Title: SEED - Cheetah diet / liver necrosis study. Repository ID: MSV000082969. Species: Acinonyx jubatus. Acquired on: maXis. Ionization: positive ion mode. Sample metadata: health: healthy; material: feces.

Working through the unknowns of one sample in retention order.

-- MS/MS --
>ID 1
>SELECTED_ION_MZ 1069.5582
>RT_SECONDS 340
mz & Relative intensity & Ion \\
127.039 & 8 & C6H7O3+ \\
129.055 & 6 & C6H9O3+ \\
141.017 & 5 &  \\
145.049 & 30 & C6H9O4+ \\
147.065 & 6 & C6H11O4+ \\
163.061 & 5 & C6H11O5+ \\
189.165 & 5 & C14H21+ \\
201.165 & 6 &  \\
203.180 & 6 & C15H23+ \\
205.158 & 4 &  \\
217.196 & 8 & C16H25+ \\
365.321 & 5 & C27H41+ \\
405.352 & 20 & C30H45+ \\
406.354 & 7 &  \\
423.363 & 100 & C30H47O+ \\
424.366 & 32 &  \\
425.371 & 6 &  \\
441.374 & 6 & C30H49O2+ \\
567.404 & 14 &  \\
568.409 & 6 &  \\
581.382 & 7 &  \\
599.397 & 7 &  \\
Result: Likely Soyasaponin bg, CC1=C(O)C(=O)CC(OC2CC(C)(C)CC3C4=CCC5C6(C)CCC(OC7OC(C(=O)O)C(O)C(O)C7OC7OC(CO)C(O)C(O)C7OC7OC(C)C(O)C(O)C7O)C(C)(CO)C6CCC5(C)C4(C)CCC23C)O1 or a close isomer (C54H84O21, [M+H]+).
Chance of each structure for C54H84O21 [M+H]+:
  0.72 Soyasaponin bg, CC1=C(O)C(=O)CC(OC2CC(C)(C)CC3C4=CCC5C6(C)CCC(OC7OC(C(=O)O)C(O)C(O)C7OC7OC(CO)C(O)C(O)C7OC7OC(C)C(O)C(O)C7O)C(C)(CO)C6CCC5(C)C4(C)CCC23C)O1
  0.28 other

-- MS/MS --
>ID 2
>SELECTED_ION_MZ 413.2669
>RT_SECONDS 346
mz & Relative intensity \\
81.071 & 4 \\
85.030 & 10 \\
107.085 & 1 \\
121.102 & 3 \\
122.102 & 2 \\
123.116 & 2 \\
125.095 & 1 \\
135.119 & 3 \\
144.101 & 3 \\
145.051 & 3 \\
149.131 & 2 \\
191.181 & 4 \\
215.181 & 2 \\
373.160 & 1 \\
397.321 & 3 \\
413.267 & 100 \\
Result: Composition C24H38NaO4+; not identified further. A better scan would help confirm this.

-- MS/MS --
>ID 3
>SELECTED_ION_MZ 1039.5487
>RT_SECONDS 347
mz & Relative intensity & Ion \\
85.028 & 5 & C4H5O2+ \\
127.037 & 7 &  \\
141.020 & 5 &  \\
145.050 & 33 & C6H9O4+ \\
147.066 & 6 &  \\
201.162 & 9 &  \\
203.181 & 11 &  \\
205.158 & 6 & C14H21O+ \\
207.174 & 9 & C14H23O+ \\
217.196 & 11 &  \\
218.204 & 6 &  \\
243.214 & 5 &  \\
365.322 & 8 &  \\
405.348 & 22 &  \\
406.362 & 6 &  \\
423.363 & 100 & C30H47O+ \\
424.363 & 32 &  \\
425.371 & 5 &  \\
441.374 & 12 & C30H49O2+ \\
567.400 & 15 &  \\
581.379 & 9 &  \\
599.390 & 14 &  \\
Result: C53H83O20+; most likely C53H82O20 as [M+H]+. No structure assigned. Another ion of the same compound would help confirm this.

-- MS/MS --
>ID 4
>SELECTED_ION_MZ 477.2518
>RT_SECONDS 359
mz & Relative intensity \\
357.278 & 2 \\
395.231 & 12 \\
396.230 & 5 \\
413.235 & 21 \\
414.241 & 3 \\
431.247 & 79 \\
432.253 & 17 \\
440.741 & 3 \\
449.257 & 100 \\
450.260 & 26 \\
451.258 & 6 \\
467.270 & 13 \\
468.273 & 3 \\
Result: Precursor loses CO to 449.257, CH2O2 + H2O to 413.235. Ranked ion formulas (unconfirmed): C26H38ClN2O4+, score 0.34.

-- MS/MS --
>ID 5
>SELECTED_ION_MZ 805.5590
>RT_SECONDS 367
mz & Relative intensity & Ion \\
355.263 & 2 &  \\
357.279 & 8 & C24H37O2+ \\
358.281 & 2 &  \\
394.253 & 1 &  \\
413.267 & 78 &  \\
414.272 & 29 &  \\
415.209 & 1 &  \\
415.283 & 100 &  \\
416.286 & 22 &  \\
417.289 & 4 &  \\
433.294 & 11 & C26H41O5+ \\
434.297 & 4 &  \\
447.260 & 1 &  \\
609.432 & 1 &  \\
Result: Tentative composition C48H78NaO8+. Likely class: Steroids and steroid derivatives.
Chance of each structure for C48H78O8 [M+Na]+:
  0.07 CC(CCC(=O)OC1CCC2(C)C(C1)CC(O)C1C2CC(O)C2(C)C(C(C)CCC(=O)O)CCC12)C1CCC2C3CCC4CC(O)CCC4(C)C3CC(O)C12C
  0.07 CC(CCC(=O)OC1CCC2(C)C(C1)CC(O)C1C2CC(O)C2(C)C(C(C)CCC(=O)O)CCC12)C1CCC2C3C(O)CC4CC(O)CCC4(C)C3CCC12C
  0.86 other

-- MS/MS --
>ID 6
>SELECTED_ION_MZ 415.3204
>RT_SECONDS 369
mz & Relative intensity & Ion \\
85.029 & 27 & C4H5O2+ \\
119.086 & 12 & C9H11+ \\
121.100 & 12 &  \\
133.102 & 14 &  \\
143.086 & 10 & C11H11+ \\
145.100 & 37 &  \\
157.102 & 13 & C12H13+ \\
159.117 & 33 & C12H15+ \\
161.131 & 21 &  \\
173.134 & 15 &  \\
199.148 & 10 & C15H19+ \\
201.163 & 13 &  \\
213.164 & 43 & C16H21+ \\
215.177 & 19 &  \\
227.179 & 16 & C17H23+ \\
254.206 & 13 &  \\
255.210 & 30 & C19H27+ \\
289.215 & 11 &  \\
395.298 & 20 &  \\
397.310 & 100 & C27H41O2+ \\
398.314 & 27 &  \\
413.269 & 15 &  \\
Result: Tentative composition C27H43O3+. May be an in-source fragment.

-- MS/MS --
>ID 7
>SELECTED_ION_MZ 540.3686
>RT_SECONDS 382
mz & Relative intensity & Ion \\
120.081 & 42 & C8H10N+ phenylalanine immonium \\
135.116 & 5 & C10H15+ \\
161.132 & 6 & C12H17+ \\
166.086 & 100 & C9H12NO2+ \\
167.090 & 11 &  \\
175.149 & 5 & C13H19+ \\
199.147 & 5 &  \\
201.163 & 7 & C15H21+ \\
211.148 & 9 & C16H19+ \\
213.164 & 9 & C16H21+ \\
215.181 & 9 &  \\
225.164 & 6 & C17H21+ \\
229.158 & 10 & C16H21O+ \\
231.175 & 6 & C16H23O+ \\
248.130 & 10 &  \\
297.222 & 7 & C21H29O+ \\
321.259 & 26 & C24H33+ \\
322.260 & 7 &  \\
339.270 & 33 &  \\
340.273 & 11 &  \\
504.347 & 53 & C33H46NO3+ \\
505.353 & 16 &  \\
Result: [M+H]+ of C33H49NO5, probably Phe-DCA, CC(CCC(=O)NC(Cc1ccccc1)C(=O)O)C1CCC2C3CCC4CC(O)CCC4(C)C3CC(O)C12C. Likely class: Steroids and steroid derivatives.
Chance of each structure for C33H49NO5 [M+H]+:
  0.73 Phe-DCA, CC(CCC(=O)NC(Cc1ccccc1)C(=O)O)C1CCC2C3CCC4CC(O)CCC4(C)C3CC(O)C12C
  0.04 Phenylalanine conjugated chenodeoxycholic acid, CC(CCC(=O)NC(Cc1ccccc1)C(=O)O)C1CCC2C3C(O)CC4CC(O)CCC4(C)C3CCC12C
  0.23 other

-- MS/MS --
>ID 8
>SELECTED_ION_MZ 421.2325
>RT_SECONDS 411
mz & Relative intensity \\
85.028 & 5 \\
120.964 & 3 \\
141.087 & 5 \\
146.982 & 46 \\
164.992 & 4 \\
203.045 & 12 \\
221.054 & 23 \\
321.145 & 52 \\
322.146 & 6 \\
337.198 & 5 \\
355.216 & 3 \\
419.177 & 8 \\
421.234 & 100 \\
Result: C18H39NaO7P+; most likely C18H39O7P as [M+Na]+. No structure assigned.

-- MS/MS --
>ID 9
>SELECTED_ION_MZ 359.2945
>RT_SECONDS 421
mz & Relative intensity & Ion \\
81.070 & 35 & C6H9+ \\
93.070 & 27 & C7H9+ \\
95.085 & 58 & C7H11+ \\
107.086 & 23 & C8H11+ \\
109.102 & 43 & C8H13+ \\
119.088 & 13 &  \\
121.101 & 54 & C9H13+ \\
123.115 & 16 &  \\
133.102 & 25 & C10H13+ \\
135.080 & 15 & C9H11O+ \\
135.117 & 100 & C10H15+ \\
147.117 & 14 & C11H15+ \\
149.133 & 42 & C11H17+ \\
161.132 & 22 & C12H17+ \\
163.149 & 44 &  \\
175.148 & 17 & C13H19+ \\
177.128 & 15 & C12H17O+ \\
177.163 & 14 & C13H21+ \\
181.123 & 15 & C11H17O2+ \\
189.160 & 14 &  \\
195.140 & 19 &  \\
359.296 & 40 & C24H39O2+ (precursor) \\
Result: [M+H-H2O]+ of C24H40O3; best candidate, uncertain: Lithocholic acid, CC(CCC(=O)O)C1CCC2C3CCC4CC(O)CCC4(C)C3CCC12C. Likely class: Steroids and steroid derivatives.
Chance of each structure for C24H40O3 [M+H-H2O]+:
  0.59 Lithocholic acid, CC(CCC(=O)O)C1CCC2C3CCC4CC(O)CCC4(C)C3CCC12C
  0.04 CC(CCC(=O)O)C1CCC2C3CCC4CCCC(O)C4(C)C3CCC12C
  0.03 7alpha-Hydroxy-5beta-cholan-24-oic Acid, CC(CCC(=O)O)C1CCC2C3C(O)CC4CCCCC4(C)C3CCC12C
  0.34 other

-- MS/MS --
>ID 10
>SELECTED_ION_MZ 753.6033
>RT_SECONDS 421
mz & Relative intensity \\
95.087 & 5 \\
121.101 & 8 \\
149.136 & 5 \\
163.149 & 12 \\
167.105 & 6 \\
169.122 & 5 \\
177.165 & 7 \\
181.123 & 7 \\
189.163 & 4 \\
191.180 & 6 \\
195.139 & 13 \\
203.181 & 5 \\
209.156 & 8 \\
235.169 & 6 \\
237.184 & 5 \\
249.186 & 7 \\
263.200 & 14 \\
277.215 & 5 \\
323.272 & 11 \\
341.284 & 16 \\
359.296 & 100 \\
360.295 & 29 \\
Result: Composition C48H81O6+; not identified further.

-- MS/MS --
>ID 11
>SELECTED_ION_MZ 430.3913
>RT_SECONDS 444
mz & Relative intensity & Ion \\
311.295 & 100 & C20H39O2+ \\
312.299 & 20 &  \\
430.386 & 4 & C25H52NO4+ (precursor) \\
Result: Tentative composition C25H52NO4+.
Chance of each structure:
  0.23 bis(2-hydroxyethyl)-methyl-(2-octadecanoyloxyethyl)azanium, CCCCCCCCCCCCCCCCCC(=O)OCC[N+](C)(CCO)CCO as [M]+
  0.07 2-(2-prop-2-enoxyethoxy)ethyl octadecanoate, C=CCOCCOCCOC(=O)CCCCCCCCCCCCCCCCC as [M+NH4]+
  0.70 other

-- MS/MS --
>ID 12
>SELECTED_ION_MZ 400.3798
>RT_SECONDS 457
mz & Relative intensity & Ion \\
115.963 & 3 &  \\
311.295 & 100 & C20H39O2+ \\
312.259 & 2 &  \\
312.299 & 24 &  \\
313.300 & 2 &  \\
400.380 & 10 & C24H50NO3+ (precursor) \\
Result: Tentatively 2-hydroxyethyl-dimethyl-(2-octadecanoyloxyethyl)azanium, CCCCCCCCCCCCCCCCCC(=O)OCC[N+](C)(C)CCO or a related isomer (C24H50NO3, [M]+).
Chance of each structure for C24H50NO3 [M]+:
  0.59 2-hydroxyethyl-dimethyl-(2-octadecanoyloxyethyl)azanium, CCCCCCCCCCCCCCCCCC(=O)OCC[N+](C)(C)CCO
  0.41 other

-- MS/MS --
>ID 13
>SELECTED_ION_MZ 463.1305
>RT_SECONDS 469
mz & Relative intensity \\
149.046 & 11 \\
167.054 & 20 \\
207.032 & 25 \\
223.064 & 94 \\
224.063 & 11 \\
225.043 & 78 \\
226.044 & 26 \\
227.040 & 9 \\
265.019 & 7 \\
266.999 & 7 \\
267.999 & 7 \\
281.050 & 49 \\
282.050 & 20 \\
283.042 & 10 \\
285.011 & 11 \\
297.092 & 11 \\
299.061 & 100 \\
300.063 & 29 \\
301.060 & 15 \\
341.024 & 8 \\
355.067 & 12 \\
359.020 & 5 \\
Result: Low-mass fragments fit 149.046 C6H5N4O+. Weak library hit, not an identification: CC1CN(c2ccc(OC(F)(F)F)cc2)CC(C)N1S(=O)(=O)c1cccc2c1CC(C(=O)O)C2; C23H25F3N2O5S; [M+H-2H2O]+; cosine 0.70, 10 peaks.

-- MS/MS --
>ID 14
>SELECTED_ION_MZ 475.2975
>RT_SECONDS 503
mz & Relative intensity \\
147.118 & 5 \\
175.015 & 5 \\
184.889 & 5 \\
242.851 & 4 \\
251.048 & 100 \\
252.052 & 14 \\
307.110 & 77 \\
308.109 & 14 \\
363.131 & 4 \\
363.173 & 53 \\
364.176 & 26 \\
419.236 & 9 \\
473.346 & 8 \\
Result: C28H44O4P+; most likely C28H43O4P as [M+H]+. No structure assigned.

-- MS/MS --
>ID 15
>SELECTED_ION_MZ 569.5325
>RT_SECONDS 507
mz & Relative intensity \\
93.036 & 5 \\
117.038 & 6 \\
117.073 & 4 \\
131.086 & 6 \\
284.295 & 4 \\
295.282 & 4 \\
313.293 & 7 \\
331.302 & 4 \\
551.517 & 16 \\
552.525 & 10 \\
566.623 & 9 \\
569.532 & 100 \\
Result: Reads as inorganic or metal-containing ion. A better scan would help confirm this.

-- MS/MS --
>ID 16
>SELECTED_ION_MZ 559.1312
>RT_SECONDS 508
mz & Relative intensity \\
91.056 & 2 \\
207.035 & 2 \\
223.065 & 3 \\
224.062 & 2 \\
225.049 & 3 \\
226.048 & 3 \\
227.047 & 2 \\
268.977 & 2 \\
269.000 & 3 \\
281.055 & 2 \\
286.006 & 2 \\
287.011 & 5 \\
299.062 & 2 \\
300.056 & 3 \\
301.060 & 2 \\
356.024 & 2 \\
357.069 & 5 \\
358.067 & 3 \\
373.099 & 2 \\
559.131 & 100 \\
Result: Reads as siloxane background ion. A better scan would help confirm this.

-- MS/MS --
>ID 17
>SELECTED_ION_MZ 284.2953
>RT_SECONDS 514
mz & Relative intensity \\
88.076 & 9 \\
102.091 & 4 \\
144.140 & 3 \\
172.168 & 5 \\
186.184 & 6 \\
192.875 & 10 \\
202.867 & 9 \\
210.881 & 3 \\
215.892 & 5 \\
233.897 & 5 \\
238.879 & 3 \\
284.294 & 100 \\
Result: C18H38NO+; most likely C18H37NO as [M+H]+. No structure assigned.

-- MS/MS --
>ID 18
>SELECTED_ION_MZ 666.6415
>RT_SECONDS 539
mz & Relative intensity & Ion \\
285.815 & 5 &  \\
309.280 & 8 & C20H37O2+ \\
311.294 & 100 & C20H39O2+ \\
312.296 & 22 &  \\
664.598 & 8 &  \\
Result: Tentative composition C42H84NO4+.
Chance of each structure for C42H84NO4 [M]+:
  0.30 dimethylbis[2-(octadecanoyloxy)ethyl]azanium, CCCCCCCCCCCCCCCCCC(=O)OCC[N+](C)(C)CCOC(=O)CCCCCCCCCCCCCCCCC
  0.70 other

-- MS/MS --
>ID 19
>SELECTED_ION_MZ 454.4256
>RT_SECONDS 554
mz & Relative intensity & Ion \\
71.086 & 3 &  \\
85.101 & 8 & C6H13+ \\
93.068 & 2 &  \\
96.082 & 2 &  \\
97.101 & 2 &  \\
121.101 & 9 & C9H13+ \\
138.128 & 72 & C9H16N+ \\
139.130 & 8 &  \\
166.123 & 77 & C10H16NO+ \\
167.126 & 12 &  \\
184.133 & 51 & C10H18NO2+ \\
185.136 & 6 &  \\
268.300 & 21 & C18H38N+ \\
269.302 & 4 &  \\
270.316 & 100 & C18H40N+ \\
271.319 & 22 &  \\
338.344 & 2 &  \\
352.355 & 3 &  \\
408.420 & 34 & C27H54NO+ \\
409.423 & 10 &  \\
436.414 & 24 & C28H54NO2+ \\
437.417 & 9 &  \\
Result: Tentatively 10-(octadecylamino)-10-oxodecanoic acid, CCCCCCCCCCCCCCCCCCNC(=O)CCCCCCCCC(=O)O or a related isomer (C28H55NO3, [M+H]+). Likely class: Fatty Acyls.
Chance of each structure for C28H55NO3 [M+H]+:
  0.69 10-(octadecylamino)-10-oxodecanoic acid, CCCCCCCCCCCCCCCCCCNC(=O)CCCCCCCCC(=O)O
  0.31 other

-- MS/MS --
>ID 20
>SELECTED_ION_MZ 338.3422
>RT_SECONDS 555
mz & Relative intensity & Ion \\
69.069 & 46 & C5H9+ \\
83.085 & 97 & C6H11+ \\
86.060 & 36 & C4H8NO+ \\
93.070 & 38 & C7H9+ \\
95.085 & 69 & C7H11+ \\
97.065 & 41 & C6H9O+ \\
97.101 & 100 & C7H13+ \\
100.076 & 39 & C5H10NO+ \\
107.085 & 48 & C8H11+ \\
109.100 & 50 &  \\
111.081 & 54 & C7H11O+ \\
111.118 & 39 & C8H15+ \\
114.092 & 60 & C6H12NO+ \\
121.102 & 70 & C9H13+ \\
125.097 & 42 &  \\
128.107 & 45 & C7H14NO+ \\
135.116 & 87 & C10H15+ \\
139.112 & 48 & C9H15O+ \\
149.133 & 63 & C11H17+ \\
303.305 & 41 & C22H39+ \\
321.318 & 45 &  \\
338.341 & 64 & C22H44NO+ (precursor) \\
Result: C22H44NO+; most likely C22H43NO as [M+H]+. No structure assigned. Likely class: Fatty Acyls.

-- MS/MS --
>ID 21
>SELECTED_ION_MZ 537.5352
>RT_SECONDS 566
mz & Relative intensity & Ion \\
184.892 & 7 &  \\
256.259 & 5 &  \\
281.256 & 5 &  \\
281.295 & 12 & C18H37N2+ \\
282.278 & 100 & C18H36NO+ \\
283.283 & 23 &  \\
284.284 & 6 &  \\
299.304 & 24 &  \\
336.802 & 5 &  \\
408.785 & 6 &  \\
Result: Tentatively N-[2-(hexadecanoylamino)ethyl]hexadecanamide, CCCCCCCCCCCCCCCC(=O)NCCNC(=O)CCCCCCCCCCCCCCC or a related isomer (C34H68N2O2, [M+H]+). Likely class: Fatty Acyls. A better scan would help confirm this.
Chance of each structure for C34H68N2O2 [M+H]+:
  0.59 N-[2-(hexadecanoylamino)ethyl]hexadecanamide, CCCCCCCCCCCCCCCC(=O)NCCNC(=O)CCCCCCCCCCCCCCC
  0.41 other

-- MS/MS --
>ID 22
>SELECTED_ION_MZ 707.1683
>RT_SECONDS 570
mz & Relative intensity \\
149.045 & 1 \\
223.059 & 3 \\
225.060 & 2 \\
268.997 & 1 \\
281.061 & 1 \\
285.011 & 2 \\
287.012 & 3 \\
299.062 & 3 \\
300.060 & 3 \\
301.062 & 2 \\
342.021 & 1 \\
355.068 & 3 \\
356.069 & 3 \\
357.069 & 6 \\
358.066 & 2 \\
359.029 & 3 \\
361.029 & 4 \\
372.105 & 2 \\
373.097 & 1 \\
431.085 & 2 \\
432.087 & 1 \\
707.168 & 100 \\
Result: Reads as siloxane background ion. A better scan would help confirm this.
